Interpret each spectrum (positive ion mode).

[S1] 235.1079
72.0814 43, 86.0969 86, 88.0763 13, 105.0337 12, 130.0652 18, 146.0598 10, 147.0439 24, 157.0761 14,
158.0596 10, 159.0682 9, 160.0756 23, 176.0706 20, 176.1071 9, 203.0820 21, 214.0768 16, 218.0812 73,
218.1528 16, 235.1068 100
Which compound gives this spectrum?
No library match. Candidate ion formulas, none certain: C12H15N2O3+ (score 0.97, explains 84%). Top candidate: [M+H]+ of C12H14N2O3. If C12H15N2O3+: fragments: 218.0812 C12H12NO3+, 203.0820 C11H11N2O2+, 176.1071 C11H14NO+, 176.0706 C10H10NO2+, 160.0756 C10H10NO+, 158.0596 C10H8NO+, 157.0761 C10H9N2+, 147.0439 C9H7O2+, 146.0598 C9H8NO+, 130.0652 C9H8N+, 105.0337 C7H5O+, 88.0763 C4H10NO+, 72.0814 C4H10N+. Losses from the precursor: NH3 to 218.0812. The spectrum may be mixed. RT 5.3 min. Collision energy 40.

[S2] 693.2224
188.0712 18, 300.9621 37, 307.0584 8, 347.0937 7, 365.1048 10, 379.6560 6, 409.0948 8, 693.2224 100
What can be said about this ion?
Best ion formula, uncertain: C27H42NaO19+. A better scan would help confirm this. RT 5.2 min. Collision energy 40.

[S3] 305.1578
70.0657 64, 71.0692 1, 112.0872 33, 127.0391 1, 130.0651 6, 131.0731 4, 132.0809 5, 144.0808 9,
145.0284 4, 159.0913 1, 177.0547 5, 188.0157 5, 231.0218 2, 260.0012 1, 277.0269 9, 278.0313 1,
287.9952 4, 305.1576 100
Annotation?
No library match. Candidate ion formulas, none certain: C10H21N6O5+ (score 0.24, explains 62%). Small ions: 132.0809 C9H10N+, 112.0872 C5H10N3+, 70.0657 C4H8N+. Commonly read as 70.0657 (proline immonium), though other structures fit. RT 5.3 min. Collision energy 40.

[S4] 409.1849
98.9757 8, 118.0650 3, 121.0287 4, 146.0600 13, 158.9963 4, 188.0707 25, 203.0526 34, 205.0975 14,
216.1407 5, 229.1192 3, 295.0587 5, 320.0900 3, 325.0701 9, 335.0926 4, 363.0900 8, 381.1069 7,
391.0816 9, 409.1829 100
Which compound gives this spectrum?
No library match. No formula scored well. Small ions: 118.0650 C8H8N+. RT 5.3 min. Collision energy 40.

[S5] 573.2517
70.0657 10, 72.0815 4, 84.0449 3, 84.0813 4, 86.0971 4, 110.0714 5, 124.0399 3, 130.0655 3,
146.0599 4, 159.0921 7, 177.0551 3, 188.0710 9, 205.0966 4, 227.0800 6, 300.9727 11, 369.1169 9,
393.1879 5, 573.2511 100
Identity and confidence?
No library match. No formula scored well. Losses from the precursor: C6H12O6 to 393.1879. Small ions: 159.0921 C10H11N2+, 130.0655 C9H8N+, 124.0399 C6H6NO2+, 110.0714 C5H8N3+, 86.0971 C5H12N+, 84.0813 C5H10N+, 84.0449 C4H6NO+, 72.0815 C4H10N+, 70.0657 C4H8N+. Commonly read as 159.0921 (tryptophan immonium), 130.0655 (indole methylene), 110.0714 (histidine immonium), though other structures fit. RT 5.2 min. Collision energy 40.

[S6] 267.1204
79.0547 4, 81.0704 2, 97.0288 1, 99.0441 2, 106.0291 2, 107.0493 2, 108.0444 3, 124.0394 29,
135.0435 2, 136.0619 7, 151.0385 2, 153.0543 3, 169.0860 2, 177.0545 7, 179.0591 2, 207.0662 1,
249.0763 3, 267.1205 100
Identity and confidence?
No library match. No formula scored well. Small ions: 99.0441 C5H7O2+, 97.0288 C5H5O2+, 81.0704 C6H9+, 79.0547 C6H7+. RT 5.2 min. Collision energy 40.

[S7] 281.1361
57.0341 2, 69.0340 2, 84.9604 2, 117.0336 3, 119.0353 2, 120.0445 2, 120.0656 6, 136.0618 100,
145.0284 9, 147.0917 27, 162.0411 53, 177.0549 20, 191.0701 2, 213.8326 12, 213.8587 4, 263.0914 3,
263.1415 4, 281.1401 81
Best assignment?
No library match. Candidate ion formulas, none certain: C11H17N6O3+ (score 0.26, explains 81%). Small ions: 147.0917 C9H11N2+, 120.0656 C4H10NO3+. The spectrum may be mixed. RT 5.2 min. Collision energy 40.

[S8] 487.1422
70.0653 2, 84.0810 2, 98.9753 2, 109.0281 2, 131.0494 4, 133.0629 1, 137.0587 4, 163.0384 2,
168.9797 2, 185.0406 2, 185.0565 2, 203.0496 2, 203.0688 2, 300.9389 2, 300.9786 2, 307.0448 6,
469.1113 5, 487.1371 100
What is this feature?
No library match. No formula scored well. Losses from the precursor: C12H20O10 to 163.0384. Small ions: 84.0810 C5H10N+, 70.0653 C4H8N+. Commonly read as 84.0810 (lysine or pipecolate immonium), 70.0653 (proline immonium), though other structures fit. RT 5.2 min. Collision energy 40.

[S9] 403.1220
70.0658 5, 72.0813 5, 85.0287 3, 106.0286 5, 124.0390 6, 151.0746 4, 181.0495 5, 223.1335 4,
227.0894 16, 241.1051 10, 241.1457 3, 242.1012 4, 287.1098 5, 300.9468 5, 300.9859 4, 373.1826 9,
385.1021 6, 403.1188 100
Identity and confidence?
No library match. No formula scored well. Losses from the precursor: C6H8O6 to 227.0894. Small ions: 85.0287 C4H5O2+, 72.0813 C4H10N+, 70.0658 C4H8N+. Commonly read as 70.0658 (proline immonium), though other structures fit. The spectrum may be mixed. RT 5.2 min. Collision energy 40.

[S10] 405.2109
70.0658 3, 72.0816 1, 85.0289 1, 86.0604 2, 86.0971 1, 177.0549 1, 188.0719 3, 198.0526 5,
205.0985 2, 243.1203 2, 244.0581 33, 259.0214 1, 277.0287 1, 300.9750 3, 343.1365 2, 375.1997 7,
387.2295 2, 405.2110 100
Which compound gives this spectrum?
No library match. No formula scored well. Small ions: 86.0604 C4H8NO+, 70.0658 C4H8N+. RT 5.3 min. Collision energy 40.

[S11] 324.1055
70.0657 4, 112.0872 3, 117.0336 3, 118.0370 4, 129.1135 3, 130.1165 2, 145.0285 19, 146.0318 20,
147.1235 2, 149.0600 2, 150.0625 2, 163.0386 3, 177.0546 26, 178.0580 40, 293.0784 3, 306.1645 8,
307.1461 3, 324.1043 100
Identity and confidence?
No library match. No formula scored well. Small ions: 129.1135 C5H13N4+, 112.0872 C5H10N3+, 70.0657 C4H8N+. RT 5.2 min. Collision energy 40.

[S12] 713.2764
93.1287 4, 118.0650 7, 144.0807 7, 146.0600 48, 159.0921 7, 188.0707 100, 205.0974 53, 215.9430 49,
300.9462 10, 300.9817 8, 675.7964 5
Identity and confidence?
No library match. Candidate ion formulas, none certain: C26H46N6O15P+ (score 0.20, explains 91%). Small ions: 159.0921 C10H11N2+, 144.0807 C10H10N+, 118.0650 C8H8N+. RT 5.2 min. Collision energy 40.

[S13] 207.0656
65.0393 3, 91.0547 50 [C7H7+ benzyl/tropylium], 119.0493 65 [C8H7O+ loss of C3H4O3], 132.0207 7, 135.0442 3, 136.0522 3, 146.0601 9, 147.0441 60 [C9H7O2+ coumaroyl acylium],
148.0663 8, 149.0235 6 [C8H5O3+ loss of C3H6O], 157.0400 5, 164.0470 5, 164.0705 6, 175.0391 100 [C10H7O3+ loss of CH4O], 179.0701 11 [C10H11O3+ loss of CO], 190.0766 24,
192.0415 5, 207.0653 65 [precursor]
Which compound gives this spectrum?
[M+H-H2O]+ of C11H12O5, probably Sinapic acid, COc1cc(C=CC(=O)O)cc(OC)c1O. Likely class: Cinnamic acids and derivatives. Estimated probability 0.81. RT 5.3 min. Collision energy 40.
Possible structures for C11H12O5 [M+H-H2O]+ (probability): 0.81 Sinapic acid, COc1cc(C=CC(=O)O)cc(OC)c1O; 0.19 other

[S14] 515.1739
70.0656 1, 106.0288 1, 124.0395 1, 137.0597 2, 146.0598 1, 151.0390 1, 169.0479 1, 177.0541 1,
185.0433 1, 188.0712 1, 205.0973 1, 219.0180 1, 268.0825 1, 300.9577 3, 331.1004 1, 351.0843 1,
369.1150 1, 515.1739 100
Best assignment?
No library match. No formula scored well. Small ions: 124.0395 C6H6NO2+, 70.0656 C4H8N+. Commonly read as 70.0656 (proline immonium), though other structures fit. RT 5.2 min. Collision energy 40.

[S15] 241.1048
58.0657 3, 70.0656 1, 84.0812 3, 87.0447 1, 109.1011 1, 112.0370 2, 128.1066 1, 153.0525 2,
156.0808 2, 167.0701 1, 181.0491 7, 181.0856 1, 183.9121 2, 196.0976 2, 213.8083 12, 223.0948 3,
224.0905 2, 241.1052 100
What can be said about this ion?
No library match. No formula scored well. Losses from the precursor: H2O to 223.0948. Small ions: 109.1011 C8H13+, 87.0447 C4H7O2+, 84.0812 C5H10N+, 70.0656 C4H8N+, 58.0657 C3H8N+. Commonly read as 84.0812 (lysine or pipecolate immonium), though other structures fit. RT 5.2 min. Collision energy 40.

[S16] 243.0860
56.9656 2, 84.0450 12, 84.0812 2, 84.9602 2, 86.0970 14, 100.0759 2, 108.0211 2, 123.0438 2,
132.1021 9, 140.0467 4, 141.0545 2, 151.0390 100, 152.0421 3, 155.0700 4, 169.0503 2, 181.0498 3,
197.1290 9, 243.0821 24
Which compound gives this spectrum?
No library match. No formula scored well. Small ions: 84.0450 C4H6NO+. The spectrum may be mixed. RT 5.2 min. Collision energy 40.

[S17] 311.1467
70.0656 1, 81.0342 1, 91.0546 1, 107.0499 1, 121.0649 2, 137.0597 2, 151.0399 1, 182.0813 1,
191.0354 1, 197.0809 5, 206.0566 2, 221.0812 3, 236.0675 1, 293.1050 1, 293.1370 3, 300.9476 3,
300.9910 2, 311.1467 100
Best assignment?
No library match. No formula scored well. Losses from the precursor: H2O to 293.1370. Small ions: 107.0499 C7H7O+, 91.0546 C7H7+, 81.0342 C5H5O+, 70.0656 C4H8N+. Commonly read as 91.0546 (benzyl or tropylium), 70.0656 (proline immonium), though other structures fit. RT 5.3 min. Collision energy 40.

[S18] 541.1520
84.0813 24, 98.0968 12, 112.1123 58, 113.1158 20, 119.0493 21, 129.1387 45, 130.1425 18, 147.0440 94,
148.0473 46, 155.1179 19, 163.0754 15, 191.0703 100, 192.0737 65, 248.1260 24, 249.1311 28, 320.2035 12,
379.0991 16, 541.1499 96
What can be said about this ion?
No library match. No formula scored well. Small ions: 129.1387 C7H17N2+, 112.1123 C7H14N+, 98.0968 C6H12N+, 84.0813 C5H10N+. Commonly read as 84.0813 (lysine or pipecolate immonium), though other structures fit. The spectrum may be mixed. RT 5.2 min. Collision energy 40.

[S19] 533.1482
70.0655 2, 91.0542 2 [C7H7+], 104.9922 2, 119.0488 3 [C8H7O+], 124.0389 3, 147.0434 4, 151.0383 2, 175.0383 5,
177.0541 2, 205.0477 3 [C9H10NaO4+], 206.0546 3, 207.0642 7 [C9H12NaO4+], 227.0282 2, 227.0528 35 [C8H12NaO6+], 227.0778 3 [C7H15O8+], 300.9809 5 [C8H6NaO11+],
329.0844 51 [C12H18NaO9+], 533.1491 100 [precursor]
What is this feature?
Best ion formula, uncertain: C20H30NaO15+. Estimated probability 0.61. RT 5.3 min. Collision energy 40.
Possible structures for C20H30O15 [M+Na]+ (probability): 0.09 CC(=O)OCC1OC(OC2(COC(C)=O)OC(CO)C(O)C2O)C(OC(C)=O)C(OC(C)=O)C1O; 0.07 CC(=O)OCC1OC(OC2(COC(C)=O)OC(CO)C(O)C2O)C(OC(C)=O)C(O)C1OC(C)=O; 0.84 other

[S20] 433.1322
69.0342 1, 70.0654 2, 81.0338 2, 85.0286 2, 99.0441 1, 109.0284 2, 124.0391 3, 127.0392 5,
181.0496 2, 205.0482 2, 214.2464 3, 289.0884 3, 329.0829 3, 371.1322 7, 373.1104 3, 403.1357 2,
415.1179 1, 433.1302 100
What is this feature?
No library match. No formula scored well. Small ions: 127.0392 C6H7O3+, 99.0441 C5H7O2+, 85.0286 C4H5O2+, 81.0338 C5H5O+, 70.0654 C4H8N+, 69.0342 C4H5O+. Commonly read as 70.0654 (proline immonium), though other structures fit. RT 5.2 min. Collision energy 40.

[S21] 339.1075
69.0342 4, 81.0340 4 [C5H5O+], 97.0290 4 [C5H5O2+], 109.0292 3, 117.0337 11 [C8H5O+], 127.0390 5 [C6H7O3+], 144.9930 4, 145.0285 41 [C9H5O2+],
149.0605 5 [C9H9O2+], 176.0426 4, 177.0549 100 [C10H9O3+], 178.0585 5, 195.0654 4 [C10H11O4+], 208.0689 5, 209.0703 8, 321.0986 6 [C16H17O7+ loss of H2O],
322.1374 6, 339.1026 9
Best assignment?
Tentatively HY-N2723, COc1cc(C=CC(=O)OCC2OC(O)C(O)C(O)C2O)ccc1O or a related isomer (C16H20O9, [M+H-H2O]+). Likely class: Cinnamic acids and derivatives. Estimated probability 0.50. RT 5.3 min. Collision energy 40.
Possible structures for C16H20O9 [M+H-H2O]+ (probability): 0.19 HY-N2723, COc1cc(C=CC(=O)OCC2OC(O)C(O)C(O)C2O)ccc1O; 0.14 Feruloyl Hexoside, COc1cc(C=CC(=O)OC2OC(CO)C(O)C(O)C2O)ccc1O; 0.67 other

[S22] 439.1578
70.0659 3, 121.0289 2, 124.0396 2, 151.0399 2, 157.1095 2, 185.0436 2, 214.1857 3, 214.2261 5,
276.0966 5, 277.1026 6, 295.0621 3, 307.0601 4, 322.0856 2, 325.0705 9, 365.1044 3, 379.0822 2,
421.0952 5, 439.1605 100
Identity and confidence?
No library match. No formula scored well. Small ions: 124.0396 C6H6NO2+, 70.0659 C4H8N+. Commonly read as 70.0659 (proline immonium), though other structures fit. RT 5.3 min. Collision energy 40.

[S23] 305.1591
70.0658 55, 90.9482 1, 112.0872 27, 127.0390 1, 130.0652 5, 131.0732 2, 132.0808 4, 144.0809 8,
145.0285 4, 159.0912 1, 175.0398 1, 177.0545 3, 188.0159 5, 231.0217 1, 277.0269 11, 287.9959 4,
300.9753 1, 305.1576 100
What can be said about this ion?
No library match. No formula scored well. Small ions: 144.0809 C10H10N+, 132.0808 C9H10N+, 130.0652 C9H8N+, 112.0872 C5H10N3+, 70.0658 C4H8N+. Commonly read as 70.0658 (proline immonium), though other structures fit. RT 5.2 min. Collision energy 40.

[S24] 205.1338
58.0658 13 [C3H8N+], 74.0243 1, 115.0545 1, 117.0700 2, 118.0652 25 [C8H8N+ loss of C4H9NO], 130.0653 3, 132.0807 8 [C9H10N+ loss of C3H7NO], 142.0650 3,
143.0730 4, 144.0807 16 [C10H10N+ loss of C2H7NO], 146.0597 77 [C9H8NO+ loss of C3H9N], 147.0636 3, 159.0917 9 [C10H11N2+ loss of C2H6O], 160.0757 1, 170.0600 7, 188.0703 100,
189.0741 4, 205.1334 55 [precursor]
What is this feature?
The ion is C12H17N2O+. Estimated probability 1.00. The spectrum may be mixed. RT 5.2 min. Collision energy 40.

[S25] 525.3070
84.0813 12 [C5H10N+], 91.0546 3 [C7H7+], 98.0966 3 [C6H12N+], 112.1124 34 [C7H14N+], 117.0339 3 [C8H5O+], 119.0494 13 [C8H7O+], 129.1387 28 [C7H17N2+], 145.0284 16 [C9H5O2+],
147.0441 64 [C9H7O2+], 155.1179 9 [C8H15N2O+], 177.0547 35 [C10H9O3+], 204.1020 11 [C12H14NO2+], 233.1291 5 [C13H17N2O2+], 234.1125 24 [C13H16NO3+], 275.1766 3 [C16H23N2O2+], 305.1860 10 [C17H25N2O3+],
375.2390 5 [C20H31N4O3+], 525.3074 100 [precursor]
What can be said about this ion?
Tentatively COc1cc(C=CC(=O)N(CCCNCCCCNCCCN)C(=O)C=Cc2ccc(O)cc2)ccc1O or a related isomer (C29H40N4O5, [M+H]+). Estimated probability 0.52. RT 5.2 min. Collision energy 40.
Possible structures for C29H40N4O5 [M+H]+ (probability): 0.35 COc1cc(C=CC(=O)N(CCCNCCCCNCCCN)C(=O)C=Cc2ccc(O)cc2)ccc1O; 0.65 other

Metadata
Organism: Triticum aestivum
Mass spectrometer: Thermo Q Exactive HF-X Orbitrap
This injection: method: positive polarity, C18; strain: Zhengmai 7698; material: grain; extract: 80% methanol; sample source: wheat grains; chromatography: Reversed phase; Thermo Hypersil GOLD C18 (100 x 2.1mm, 1.9um)
Dataset: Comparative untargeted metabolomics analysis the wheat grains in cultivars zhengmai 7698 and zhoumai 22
